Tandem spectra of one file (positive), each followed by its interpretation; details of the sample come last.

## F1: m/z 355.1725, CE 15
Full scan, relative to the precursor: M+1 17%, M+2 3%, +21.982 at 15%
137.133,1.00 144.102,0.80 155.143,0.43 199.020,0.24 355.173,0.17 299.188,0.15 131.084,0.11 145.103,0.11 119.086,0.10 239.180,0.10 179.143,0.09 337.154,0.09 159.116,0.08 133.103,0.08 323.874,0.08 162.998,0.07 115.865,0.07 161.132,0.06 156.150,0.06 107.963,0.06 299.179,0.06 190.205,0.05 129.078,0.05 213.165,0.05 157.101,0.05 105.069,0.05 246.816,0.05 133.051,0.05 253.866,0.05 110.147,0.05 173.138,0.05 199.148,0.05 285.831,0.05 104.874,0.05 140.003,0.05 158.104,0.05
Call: Ion C16H28NaO7+, likely [M+Na]+ of C16H28O7; structure open. This scan alone may not settle the call. Estimated probability 0.80. Observed at 406 s.
Peak assignments: 355.173: precursor | 199.020: C6H8NaO6+ | 179.143: C12H19O+ | 161.132: C12H17+ | 159.116: C12H15+ | 157.101: C12H13+ | 155.143: C10H19O+ | 137.133: C10H17+ | 133.103: C10H13+ | 133.051: C5H9O4+ | 119.086: C9H11+
Candidates for C16H28O7 [M+Na]+, with the chance of each: CC1CCC(C(C)C)C(OC2OC(C(=O)O)C(O)C(O)C2O)C1, p=0.23 | something else, p=0.77

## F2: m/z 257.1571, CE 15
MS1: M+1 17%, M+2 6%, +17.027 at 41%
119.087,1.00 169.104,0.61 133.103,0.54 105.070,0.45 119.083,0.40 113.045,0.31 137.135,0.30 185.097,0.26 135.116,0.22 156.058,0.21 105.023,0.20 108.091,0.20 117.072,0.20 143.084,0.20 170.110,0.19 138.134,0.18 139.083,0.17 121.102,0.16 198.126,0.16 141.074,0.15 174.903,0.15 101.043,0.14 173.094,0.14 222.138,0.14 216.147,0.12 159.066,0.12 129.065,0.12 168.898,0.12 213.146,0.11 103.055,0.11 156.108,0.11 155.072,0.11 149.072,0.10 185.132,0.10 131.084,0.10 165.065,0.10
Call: Low-mass fragments fit 121.102 C9H13+. Observed at 406 s.

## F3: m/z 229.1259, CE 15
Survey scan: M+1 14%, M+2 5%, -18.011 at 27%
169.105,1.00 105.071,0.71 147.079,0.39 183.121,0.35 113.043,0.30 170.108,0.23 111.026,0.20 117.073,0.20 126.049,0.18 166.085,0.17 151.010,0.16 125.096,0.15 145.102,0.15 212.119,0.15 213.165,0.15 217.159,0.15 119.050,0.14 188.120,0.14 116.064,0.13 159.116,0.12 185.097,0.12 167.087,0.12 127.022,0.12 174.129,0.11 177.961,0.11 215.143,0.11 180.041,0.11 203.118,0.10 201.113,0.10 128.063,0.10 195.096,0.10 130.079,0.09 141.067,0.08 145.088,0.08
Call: Ion formula probably C12H21O2S+. The call may need more than this one scan. Estimated probability 0.62. Observed at 407 s.
Peak assignments: 183.121: C11H19S+ (CH2O2 lost) | 169.105: C10H17S+ (C2H4O2 lost) | 159.116: C12H15+ (H6O2S lost) | 147.079: C10H11O+ (C2H10OS lost) | 145.102: C11H13+ (CH8O2S lost) | 127.022: C6H7OS+ | 125.096: C8H13O+ | 119.050: C8H7O+ | 117.073: C6H13S+ | 113.043: C6H9S+ | 111.026: C6H7S+ | 105.071: C8H9+

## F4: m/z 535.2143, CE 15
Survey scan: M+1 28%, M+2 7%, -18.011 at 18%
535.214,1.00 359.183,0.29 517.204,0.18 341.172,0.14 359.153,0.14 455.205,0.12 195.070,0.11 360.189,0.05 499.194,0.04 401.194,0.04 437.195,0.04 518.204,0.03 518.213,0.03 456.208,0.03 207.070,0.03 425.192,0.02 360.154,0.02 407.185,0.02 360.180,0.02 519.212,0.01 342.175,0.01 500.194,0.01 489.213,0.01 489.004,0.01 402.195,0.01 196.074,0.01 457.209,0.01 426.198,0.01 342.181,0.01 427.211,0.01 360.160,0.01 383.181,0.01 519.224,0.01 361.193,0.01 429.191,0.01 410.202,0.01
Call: Ion formula probably C25H36NaO11+. Estimated probability 0.58. Observed at 407 s.
Peak assignments: 535.214: precursor | 517.204: C25H34NaO10+ (H2O lost) | 455.205: C24H32NaO7+ (CH4O4 lost) | 425.192: C23H30NaO6+ | 359.183: C19H28NaO5+ | 359.153: C13H27O11+

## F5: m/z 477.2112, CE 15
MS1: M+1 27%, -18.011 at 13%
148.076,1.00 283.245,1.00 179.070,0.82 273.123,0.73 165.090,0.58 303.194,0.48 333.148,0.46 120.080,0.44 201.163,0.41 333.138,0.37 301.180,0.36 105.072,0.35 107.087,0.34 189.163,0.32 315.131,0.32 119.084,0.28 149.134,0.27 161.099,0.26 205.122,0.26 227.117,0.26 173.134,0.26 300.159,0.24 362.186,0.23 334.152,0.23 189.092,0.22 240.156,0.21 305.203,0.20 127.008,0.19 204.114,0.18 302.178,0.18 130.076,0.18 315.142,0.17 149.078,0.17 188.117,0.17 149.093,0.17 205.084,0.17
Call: Mass differences fit C6H8O6 to 301.180. Observed at 412 s.

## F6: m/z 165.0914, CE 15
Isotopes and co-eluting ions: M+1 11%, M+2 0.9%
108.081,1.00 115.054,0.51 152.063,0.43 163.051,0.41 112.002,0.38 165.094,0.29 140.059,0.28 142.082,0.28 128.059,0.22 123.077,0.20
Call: The ion is C10H13O2+. This scan alone may not settle the call. Much of the strong signal is not assigned to this ion. Observed at 413 s.

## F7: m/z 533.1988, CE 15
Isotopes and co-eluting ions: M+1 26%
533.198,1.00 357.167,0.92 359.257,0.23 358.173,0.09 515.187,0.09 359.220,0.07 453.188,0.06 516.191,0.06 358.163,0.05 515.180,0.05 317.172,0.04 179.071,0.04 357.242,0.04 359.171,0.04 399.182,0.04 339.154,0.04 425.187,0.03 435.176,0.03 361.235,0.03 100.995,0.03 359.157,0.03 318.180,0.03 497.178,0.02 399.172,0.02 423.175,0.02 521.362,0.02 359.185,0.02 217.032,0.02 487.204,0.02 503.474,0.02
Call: Ion formula probably C25H34NaO11+. Estimated probability 0.88. Observed at 414 s.
Peak assignments: 533.198: precursor | 515.187: C25H32NaO10+ (H2O lost) | 453.188: C24H30NaO7+ (CH4O4 lost) | 399.182: C23H27O6+ | 357.167: C19H26NaO5+ | 179.071: C10H11O3+

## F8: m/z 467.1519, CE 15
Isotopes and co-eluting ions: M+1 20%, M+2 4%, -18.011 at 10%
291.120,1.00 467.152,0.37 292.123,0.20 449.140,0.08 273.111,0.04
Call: Ion formula probably C20H28NaO11+. Estimated probability 0.63. Observed at 415 s.
Peak assignments: 467.152: precursor | 449.140: C20H26NaO10+ (H2O lost) | 291.120: C14H20NaO5+

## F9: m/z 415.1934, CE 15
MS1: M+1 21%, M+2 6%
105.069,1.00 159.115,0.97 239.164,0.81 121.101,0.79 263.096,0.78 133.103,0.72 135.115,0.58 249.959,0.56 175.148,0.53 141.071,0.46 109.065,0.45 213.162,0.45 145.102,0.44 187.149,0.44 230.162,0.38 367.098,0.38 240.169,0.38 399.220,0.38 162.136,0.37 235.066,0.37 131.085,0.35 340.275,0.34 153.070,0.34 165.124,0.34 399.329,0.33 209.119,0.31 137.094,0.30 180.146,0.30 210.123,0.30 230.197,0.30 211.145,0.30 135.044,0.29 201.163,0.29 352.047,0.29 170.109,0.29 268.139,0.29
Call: Mass differences fit C6H8O6 to 239.164. Low-mass fragments fit 145.102 C11H13+, 141.071 C11H9+, 121.101 C9H13+. Observed at 415 s.

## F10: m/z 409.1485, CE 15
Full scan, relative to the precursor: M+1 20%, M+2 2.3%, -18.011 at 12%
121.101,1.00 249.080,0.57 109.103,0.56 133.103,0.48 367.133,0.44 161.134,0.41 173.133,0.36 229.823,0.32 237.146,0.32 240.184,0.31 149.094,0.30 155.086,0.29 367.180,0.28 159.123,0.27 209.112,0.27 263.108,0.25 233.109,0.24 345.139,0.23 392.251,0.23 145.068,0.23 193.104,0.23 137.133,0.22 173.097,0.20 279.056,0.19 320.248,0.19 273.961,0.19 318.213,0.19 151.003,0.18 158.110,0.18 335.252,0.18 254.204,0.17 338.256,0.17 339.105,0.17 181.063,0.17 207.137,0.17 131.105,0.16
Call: Ion formula probably C20H25O9+. This ion alone may not settle the call. Much of the strong signal is not assigned to this ion. Observed at 416 s.

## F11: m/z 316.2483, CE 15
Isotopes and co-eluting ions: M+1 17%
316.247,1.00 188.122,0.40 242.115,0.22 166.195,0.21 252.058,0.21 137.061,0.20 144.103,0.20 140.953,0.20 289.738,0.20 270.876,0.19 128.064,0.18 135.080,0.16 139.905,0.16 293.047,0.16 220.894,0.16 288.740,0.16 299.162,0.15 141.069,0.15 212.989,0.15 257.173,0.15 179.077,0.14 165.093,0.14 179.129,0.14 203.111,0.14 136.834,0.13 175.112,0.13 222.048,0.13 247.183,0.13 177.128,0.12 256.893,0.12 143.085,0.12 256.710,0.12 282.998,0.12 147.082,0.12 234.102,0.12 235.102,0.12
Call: Ion formula probably C17H34NO4+. This scan alone may not settle the call. Much of the strong signal is not assigned to this ion. Observed at 418 s.

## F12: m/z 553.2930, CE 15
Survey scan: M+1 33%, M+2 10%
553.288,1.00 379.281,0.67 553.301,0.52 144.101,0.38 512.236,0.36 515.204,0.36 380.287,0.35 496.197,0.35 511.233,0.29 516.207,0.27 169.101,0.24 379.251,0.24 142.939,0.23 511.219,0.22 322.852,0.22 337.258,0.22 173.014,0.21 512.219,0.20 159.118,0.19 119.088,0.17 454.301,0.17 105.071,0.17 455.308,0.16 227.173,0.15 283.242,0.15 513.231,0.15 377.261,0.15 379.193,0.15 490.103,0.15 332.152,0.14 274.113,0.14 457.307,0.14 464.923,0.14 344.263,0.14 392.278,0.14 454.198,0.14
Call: Mass differences fit C6H8O6 to 377.261. Low-mass fragments fit 159.118 C12H15+. Observed at 418 s.

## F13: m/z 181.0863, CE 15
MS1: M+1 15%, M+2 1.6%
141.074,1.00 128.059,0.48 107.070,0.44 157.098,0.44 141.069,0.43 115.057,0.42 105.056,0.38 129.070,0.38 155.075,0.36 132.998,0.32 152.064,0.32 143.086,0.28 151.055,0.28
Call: Ion formula probably C10H13O3+. This scan alone may not settle the call. Much of the strong signal is not assigned to this ion. Observed at 419 s.

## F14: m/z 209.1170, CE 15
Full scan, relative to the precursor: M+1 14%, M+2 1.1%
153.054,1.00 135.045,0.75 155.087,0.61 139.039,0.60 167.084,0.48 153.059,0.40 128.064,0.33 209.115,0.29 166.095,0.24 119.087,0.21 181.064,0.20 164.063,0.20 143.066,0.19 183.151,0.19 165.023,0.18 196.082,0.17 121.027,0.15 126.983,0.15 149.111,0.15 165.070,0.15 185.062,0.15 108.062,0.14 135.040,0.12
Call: The ion is C12H17O3+. Observed at 421 s.

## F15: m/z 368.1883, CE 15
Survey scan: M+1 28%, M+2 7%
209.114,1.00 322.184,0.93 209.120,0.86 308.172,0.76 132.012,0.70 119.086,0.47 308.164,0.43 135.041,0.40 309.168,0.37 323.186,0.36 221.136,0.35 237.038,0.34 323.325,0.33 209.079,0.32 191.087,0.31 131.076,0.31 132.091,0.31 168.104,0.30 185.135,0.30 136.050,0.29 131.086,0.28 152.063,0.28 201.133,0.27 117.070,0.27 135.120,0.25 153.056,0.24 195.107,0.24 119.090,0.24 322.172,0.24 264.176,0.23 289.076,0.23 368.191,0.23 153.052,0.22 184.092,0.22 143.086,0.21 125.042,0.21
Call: Ion formula probably C19H30NO4S+. The call may need more than this one scan. Observed at 421 s.

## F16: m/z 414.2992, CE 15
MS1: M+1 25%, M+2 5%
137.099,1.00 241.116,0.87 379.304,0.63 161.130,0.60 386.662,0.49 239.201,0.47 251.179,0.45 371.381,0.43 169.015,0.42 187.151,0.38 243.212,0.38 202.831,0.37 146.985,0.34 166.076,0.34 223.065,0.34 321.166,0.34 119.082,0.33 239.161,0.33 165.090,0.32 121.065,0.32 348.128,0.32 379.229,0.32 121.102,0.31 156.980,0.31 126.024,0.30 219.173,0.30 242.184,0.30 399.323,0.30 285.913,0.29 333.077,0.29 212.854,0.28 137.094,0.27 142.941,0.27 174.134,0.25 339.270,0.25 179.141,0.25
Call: The ion is C26H40NO3+. This scan alone may not settle the call. Much of the strong signal is not assigned to this ion. Observed at 424 s.

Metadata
MS platform: Waters SYNAPT G2-S
